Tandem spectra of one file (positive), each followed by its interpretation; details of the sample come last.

MsmsSpectrum(title="S1", parent_mz=490.3355, ms2=[(328.284, 10000, "C19H38NO3+"), (310.274, 9424, "C19H36NO2+"), (311.257, 8252, "C19H35O3+"), (293.246, 4722, "C19H33O2+"), (292.263, 3262, "C19H34NO+"), (329.288, 2749), (312.261, 2487), (139.075, 2444, "C8H11O2+"), (97.101, 2183, "C7H13+"), (149.132, 1512, "C11H17+"), (294.249, 1470), (153.090, 1365, "C9H13O2+"), (107.085, 1261, "C8H11+"), (251.238, 1130)])
ID: Ion formula probably C25H48NO8+. RT = 5.1 min

MsmsSpectrum(title="S2", parent_mz=431.1435, ms2=[(298.106, 10000, "C17H16NO4+"), (179.033, 2493, "C9H7O4+"), (299.109, 1732), (326.102, 1281, "C18H16NO5+"), (120.080, 939, "C8H10N+"), (151.038, 888, "C8H7O3+"), (105.069, 583, "C8H9+"), (413.133, 374), (180.036, 279), (312.085, 273), (327.104, 273), (194.044, 249), (300.112, 199), (181.048, 177)])
ID: Ion formula probably C21H23N2O8+. RT = 2.7 min

MsmsSpectrum(title="S3", parent_mz=429.1278, ms2=[(298.070, 10000, "C16H12NO5+"), (272.091, 6543, "C15H14NO4+"), (370.091, 2766, "C19H16NO7+"), (299.074, 1796), (179.033, 1721, "C9H7O4+"), (352.080, 1500, "C19H14NO6+"), (411.118, 1312, "C21H19N2O7+"), (238.070, 1292, "C11H12NO5+"), (429.128, 1212, "C21H21N2O8+ precursor"), (273.095, 1089), (383.123, 1082, "C20H19N2O6+"), (266.065, 997, "C12H12NO6+"), (151.039, 976, "C8H7O3+"), (371.095, 829)])
ID: Ion formula probably C21H21N2O8+. RT = 2.4 min

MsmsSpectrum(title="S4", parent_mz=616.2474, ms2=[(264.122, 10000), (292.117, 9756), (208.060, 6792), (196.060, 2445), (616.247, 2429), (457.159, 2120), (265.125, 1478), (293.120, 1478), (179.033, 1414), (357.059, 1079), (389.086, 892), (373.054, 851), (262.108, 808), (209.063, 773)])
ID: Ranked ion formulas (unconfirmed): C30H38N3O11+, score 0.24. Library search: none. RT = 3.0 min

MsmsSpectrum(title="S5", parent_mz=517.1115, ms2=[(517.111, 10000, "C28H21O10+ precursor"), (365.065, 6440, "C20H13O7+"), (499.101, 3765, "C28H19O9+"), (349.070, 3279, "C20H13O6+"), (337.069, 2974, "C19H13O6+"), (363.049, 2849, "C20H11O7+"), (153.054, 2202, "C8H9O3+"), (366.066, 1349), (500.104, 1321), (515.097, 1227), (453.096, 1176, "C27H17O7+"), (350.073, 958), (425.101, 769, "C26H17O6+"), (515.202, 754)])
ID: Ion formula probably C28H21O10+. RT = 4.8 min

MsmsSpectrum(title="S6", parent_mz=677.4235, ms2=[(407.206, 10000, "C22H31O7+"), (303.158, 3589, "C18H23O4+"), (408.209, 2764), (629.404, 1771, "C37H57O8+"), (507.345, 1669), (611.392, 1471, "C37H55O7+"), (107.085, 1434, "C8H11+"), (641.404, 1151, "C38H57O8+"), (167.070, 1060, "C9H11O3+"), (659.413, 1046, "C38H59O9+"), (149.059, 1040, "C9H9O2+"), (109.101, 1031, "C8H13+"), (371.185, 934, "C22H27O5+"), (593.381, 820, "C37H53O6+")])
ID: Ion C38H61O10+, likely [M+H]+ of C38H60O10; structure open. RT = 5.7 min

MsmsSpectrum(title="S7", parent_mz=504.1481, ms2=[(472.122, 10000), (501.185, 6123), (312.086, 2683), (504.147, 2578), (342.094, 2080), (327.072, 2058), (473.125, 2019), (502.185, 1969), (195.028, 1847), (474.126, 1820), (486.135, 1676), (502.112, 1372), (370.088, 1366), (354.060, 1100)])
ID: Neutral losses: CH4O to 472.122. No formula scored well. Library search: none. RT = 3.7 min

MsmsSpectrum(title="S8", parent_mz=710.4086, ms2=[(262.107, 10000, "C14H16NO4+"), (278.102, 1571, "C14H16NO5+"), (263.110, 1407), (234.112, 309), (548.357, 289), (260.091, 288), (530.346, 270), (279.105, 266), (247.060, 171), (231.065, 161), (264.113, 140), (205.085, 131), (187.075, 113), (549.361, 105)])
ID: Ion formula probably C37H60NO12+. Another ion of the same compound would help confirm this. RT = 5.5 min

MsmsSpectrum(title="S9", parent_mz=732.3898, ms2=[(732.390, 10000, "C37H59NNaO12+ precursor"), (284.088, 2024, "C14H15NNaO4+"), (425.286, 1085, "C22H42NaO6+"), (686.384, 403, "C36H57NNaO10+"), (285.092, 321), (426.291, 320), (570.340, 252), (714.379, 244, "C37H57NNaO11+"), (453.279, 234, "C23H42NaO7+"), (730.375, 230), (687.389, 220), (262.106, 185, "C14H16NO4+"), (552.327, 176, "C31H47NNaO6+"), (715.384, 174)])
ID: Ion C37H59NNaO12+, likely [M+Na]+ of C37H59NO12; structure open. RT = 5.5 min

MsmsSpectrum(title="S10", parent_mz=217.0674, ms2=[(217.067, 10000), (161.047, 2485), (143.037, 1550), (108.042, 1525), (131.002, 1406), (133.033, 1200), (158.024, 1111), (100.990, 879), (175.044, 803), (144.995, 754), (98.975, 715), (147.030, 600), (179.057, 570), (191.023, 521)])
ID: No formula scored well. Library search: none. RT = 0.6 min

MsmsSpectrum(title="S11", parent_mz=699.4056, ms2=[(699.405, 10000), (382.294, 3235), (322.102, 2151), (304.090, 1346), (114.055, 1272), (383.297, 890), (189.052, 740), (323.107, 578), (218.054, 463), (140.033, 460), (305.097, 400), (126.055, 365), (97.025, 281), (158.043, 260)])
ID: Ion formula C38H60NaO10+; adduct and structure open. Another ion of the same compound would help confirm this. RT = 5.8 min

MsmsSpectrum(title="S12", parent_mz=431.1434, ms2=[(222.075, 10000, "C11H12NO4+"), (250.070, 4067, "C12H12NO5+"), (179.033, 3728, "C9H7O4+"), (133.086, 2102, "C6H13O3+"), (397.052, 1560), (177.112, 1360), (415.253, 1116), (223.079, 912), (144.080, 848, "C10H10N+"), (151.039, 844, "C8H7O3+"), (266.065, 771, "C12H12NO6+"), (347.076, 579, "C17H15O8+"), (298.093, 506), (231.112, 494, "C13H15N2O2+")])
ID: Ion formula probably C21H23N2O8+. RT = 2.1 min

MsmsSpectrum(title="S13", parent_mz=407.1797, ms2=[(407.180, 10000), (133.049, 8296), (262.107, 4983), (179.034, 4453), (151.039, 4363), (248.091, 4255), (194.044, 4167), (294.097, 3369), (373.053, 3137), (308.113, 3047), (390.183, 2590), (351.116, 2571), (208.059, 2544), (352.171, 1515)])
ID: Neutral losses: C4H8 to 351.116. Low-mass fragments fit 133.049 C5H9O4+. Ranked ion formulas (unconfirmed): C20H27N2O7+, score 0.35. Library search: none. RT = 4.1 min

MsmsSpectrum(title="S14", parent_mz=395.1436, ms2=[(280.081, 10000, "C13H14NO6+"), (252.086, 8467, "C12H14NO5+"), (153.054, 4583, "C8H9O3+"), (179.033, 3564, "C9H7O4+"), (393.209, 1393), (281.084, 1282), (151.038, 1176, "C8H7O3+"), (253.089, 1078), (234.076, 1072, "C12H12NO4+"), (167.033, 965, "C8H7O4+"), (208.060, 941, "C10H10NO4+"), (194.044, 823, "C9H8NO4+"), (196.059, 786, "C9H10NO4+"), (149.023, 748, "C8H5O3+")])
ID: Ion C18H23N2O8+, likely [M+H]+ of C18H22N2O8; structure open. RT = 2.0 min

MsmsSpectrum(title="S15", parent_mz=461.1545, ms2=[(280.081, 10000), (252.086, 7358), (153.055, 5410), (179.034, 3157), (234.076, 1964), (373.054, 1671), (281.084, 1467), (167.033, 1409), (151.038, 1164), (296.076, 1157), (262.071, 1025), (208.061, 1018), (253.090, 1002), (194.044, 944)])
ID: Low-mass fragments fit 153.055 C8H9O3+. No formula scored well. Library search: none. RT = 1.9 min

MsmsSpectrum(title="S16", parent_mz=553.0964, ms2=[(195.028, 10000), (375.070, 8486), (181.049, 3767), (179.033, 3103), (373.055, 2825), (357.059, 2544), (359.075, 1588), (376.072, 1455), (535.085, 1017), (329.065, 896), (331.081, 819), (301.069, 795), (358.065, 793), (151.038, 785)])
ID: Neutral losses: H2O to 535.085. Ranked ion formulas (unconfirmed): C28H25O8S2+, score 0.15. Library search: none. RT = 2.4 min

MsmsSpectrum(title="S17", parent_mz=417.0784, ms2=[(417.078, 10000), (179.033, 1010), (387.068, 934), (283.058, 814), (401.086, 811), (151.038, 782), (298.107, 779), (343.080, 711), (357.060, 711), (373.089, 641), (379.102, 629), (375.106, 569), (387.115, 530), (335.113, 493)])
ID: Neutral losses: CH2O to 387.068, CO2 to 373.089. No formula scored well. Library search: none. RT = 3.0 min

MsmsSpectrum(title="S18", parent_mz=409.1956, ms2=[(250.107, 10000, "C13H16NO4+"), (264.122, 9307, "C14H18NO4+"), (179.034, 8877, "C9H7O4+"), (374.057, 7148), (361.055, 6763), (278.102, 6094, "C14H16NO5+"), (208.059, 6011, "C10H10NO4+"), (292.117, 5562, "C15H18NO5+"), (151.038, 4585, "C8H7O3+"), (195.028, 4021, "C9H7O5+"), (357.058, 3059), (317.064, 2905), (356.049, 2656), (318.068, 2573)])
ID: Ion C20H29N2O7+, likely [M+H]+ of C20H28N2O7; structure open. RT = 3.2 min

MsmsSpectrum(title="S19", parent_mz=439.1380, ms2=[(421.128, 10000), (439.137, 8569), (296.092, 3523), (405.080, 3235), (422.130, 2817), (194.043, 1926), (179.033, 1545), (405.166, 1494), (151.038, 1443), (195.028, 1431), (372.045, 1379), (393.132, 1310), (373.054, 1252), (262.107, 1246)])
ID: Neutral losses: H2O to 421.128, CH2O2 to 393.132. No formula scored well. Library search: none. RT = 3.5 min

MsmsSpectrum(title="S20", parent_mz=401.1331, ms2=[(298.107, 10000, "C17H16NO4+"), (373.055, 7173), (225.039, 4741, "C10H9O6+"), (317.064, 4553, "C16H13O7+"), (355.044, 4160), (327.049, 3201, "C17H11O7+"), (179.033, 2494, "C9H7O4+"), (193.012, 2163, "C9H5O5+"), (299.054, 2025, "C16H11O6+"), (299.110, 1918), (345.060, 1810), (271.060, 1782, "C15H11O5+"), (243.065, 1632, "C14H11O4+"), (215.070, 1559, "C13H11O3+")])
ID: Ion formula probably C20H21N2O7+. RT = 2.9 min

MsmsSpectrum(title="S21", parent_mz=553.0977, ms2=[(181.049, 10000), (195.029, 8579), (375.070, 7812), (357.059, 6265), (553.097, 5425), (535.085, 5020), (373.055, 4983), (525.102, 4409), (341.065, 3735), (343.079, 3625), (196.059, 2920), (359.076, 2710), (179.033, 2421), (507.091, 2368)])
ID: Neutral losses: CO to 525.102, CH2O2 to 507.091. No formula scored well. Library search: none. RT = 3.3 min

MsmsSpectrum(title="S22", parent_mz=441.1637, ms2=[(298.107, 10000, "C17H16NO4+"), (179.033, 2761, "C9H7O4+"), (326.102, 2117, "C18H16NO5+"), (299.109, 1409), (437.155, 1366), (262.108, 1301), (151.039, 1157, "C8H7O3+"), (194.045, 1068, "C9H8NO4+"), (120.081, 1025, "C8H10N+"), (317.064, 1016, "C16H13O7+"), (105.069, 729, "C8H9+"), (180.038, 717), (438.158, 667), (324.071, 641)])
ID: Ion C23H25N2O7+, likely [M+H]+ of C23H24N2O7; structure open. Likely class: Carboxylic acids and derivatives. RT = 3.2 min.
Ranked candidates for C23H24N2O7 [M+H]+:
- Cc1c(O)c(O)c(O)c2c1C(=O)N(C(Cc1ccccc1)C(=O)N1CCCC1C(=O)O)C2 (in silico) 0.11
- not listed 0.89

MsmsSpectrum(title="S23", parent_mz=451.1207, ms2=[(387.070, 10000, "C19H15O9+"), (419.095, 3650, "C20H19O10+"), (372.046, 3276, "C18H12O9+•"), (355.045, 2920, "C18H11O8+"), (243.064, 2629, "C14H11O4+"), (327.049, 2435), (271.059, 1760, "C15H11O5+"), (299.054, 1750, "C16H11O6+"), (359.074, 1431), (373.051, 1174), (215.069, 1147, "C13H11O3+"), (388.075, 1022), (181.050, 972, "C9H9O4+"), (197.060, 954)])
ID: Ion C21H23O11+, likely [M+H]+ of C21H22O11; structure open. RT = 3.6 min

MsmsSpectrum(title="S24", parent_mz=542.2114, ms2=[(298.107, 10000, "C17H16NO4+"), (326.102, 3257, "C18H16NO5+"), (524.200, 2729, "C27H30N3O8+"), (427.149, 2314, "C22H23N2O7+"), (299.109, 1458), (179.033, 1301, "C9H7O4+"), (181.050, 1216, "C9H9O4+"), (359.075, 1093, "C18H15O8+"), (195.029, 794, "C9H7O5+"), (327.104, 790), (525.203, 701), (357.059, 568, "C18H13O8+"), (428.152, 537), (151.038, 525, "C8H7O3+")])
ID: Ion formula probably C27H32N3O9+. RT = 3.1 min

MsmsSpectrum(title="S25", parent_mz=435.0907, ms2=[(380.165, 10000), (195.028, 9512, "C9H7O5+"), (435.091, 9019, "C20H19O11+ precursor"), (211.059, 7051, "C10H11O5+"), (386.087, 6914), (151.038, 6182, "C8H7O3+"), (179.033, 4705, "C9H7O4+"), (225.038, 4705, "C10H9O6+"), (362.153, 4355), (343.044, 4292, "C17H11O8+"), (403.064, 3953, "C19H15O10+"), (417.080, 3699, "C20H17O10+"), (381.169, 3267), (357.059, 3076, "C18H13O8+")])
ID: Ion C20H19O11+, likely [M+H]+ of C20H18O11; structure open. RT = 3.4 min

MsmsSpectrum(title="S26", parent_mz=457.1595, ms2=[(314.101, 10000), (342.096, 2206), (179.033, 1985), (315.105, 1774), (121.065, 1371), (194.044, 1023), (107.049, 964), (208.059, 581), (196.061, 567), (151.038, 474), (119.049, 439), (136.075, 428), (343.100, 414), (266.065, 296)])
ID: Low-mass fragments fit 121.065 C8H9O+, 107.049 C7H7O+. No formula scored well. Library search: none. RT = 2.5 min

MsmsSpectrum(title="S27", parent_mz=409.1591, ms2=[(179.033, 10000, "C9H7O4+"), (296.076, 8667, "C13H14NO7+"), (409.159, 8584, "C19H25N2O8+ precursor"), (262.107, 7817, "C14H16NO4+"), (264.123, 5942, "C14H18NO4+"), (194.044, 4780, "C9H8NO4+"), (196.060, 4319, "C9H10NO4+"), (151.038, 4124, "C8H7O3+"), (195.028, 3977, "C9H7O5+"), (361.139, 3403, "C18H21N2O6+"), (208.059, 3252, "C10H10NO4+"), (292.118, 3152, "C15H18NO5+"), (374.057, 1942), (357.059, 1864)])
ID: Ion C19H25N2O8+, likely [M+H]+ of C19H24N2O8; structure open. RT = 3.3 min

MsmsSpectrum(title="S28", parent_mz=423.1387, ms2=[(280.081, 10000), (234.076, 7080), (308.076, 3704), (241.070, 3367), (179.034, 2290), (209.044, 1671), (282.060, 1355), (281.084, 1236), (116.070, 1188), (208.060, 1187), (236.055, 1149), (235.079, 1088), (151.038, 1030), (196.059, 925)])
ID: Ranked ion formulas (unconfirmed): C19H23N2O9+, score 0.75. The first would be C19H22N2O9 as [M+H]+. Under C19H23N2O9+: assigned ions: 308.076 C14H14NO7+, 282.060 C12H12NO7+, 280.081 C13H14NO6+, 241.070 C11H13O6+, 236.055 C11H10NO5+, 234.076 C12H12NO4+, 209.044 C10H9O5+, 208.060 C10H10NO4+, 196.059 C9H10NO4+, 179.034 C9H7O4+, 151.038 C8H7O3+, 116.070 C5H10NO2+. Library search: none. RT = 2.0 min

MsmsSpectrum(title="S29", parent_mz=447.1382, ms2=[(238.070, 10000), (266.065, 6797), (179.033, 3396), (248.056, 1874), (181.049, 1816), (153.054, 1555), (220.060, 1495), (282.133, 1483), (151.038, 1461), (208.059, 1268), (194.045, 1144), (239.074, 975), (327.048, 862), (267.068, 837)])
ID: Low-mass fragments fit 153.054 C8H9O3+, 151.038 C8H7O3+. No formula scored well. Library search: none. RT = 1.8 min

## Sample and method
Source given for the study: culture-fungus
Mass spectrometer: maXis
Study design: A deep-sea marine fungus from Antarctic trench sediment was grown on rice medium and extracted with methanol. The extract was separated by vacuum liquid chromatography into fractions, which were analysed by LC-MS.
Method: maXis QTOF LC-MS
Material: fungal culture extract on rice medium
Medium: rice
Project: Deep Sea Marine Fungus VLC Fractions
Tags: Fungus, Marine, Solid media, Extracts
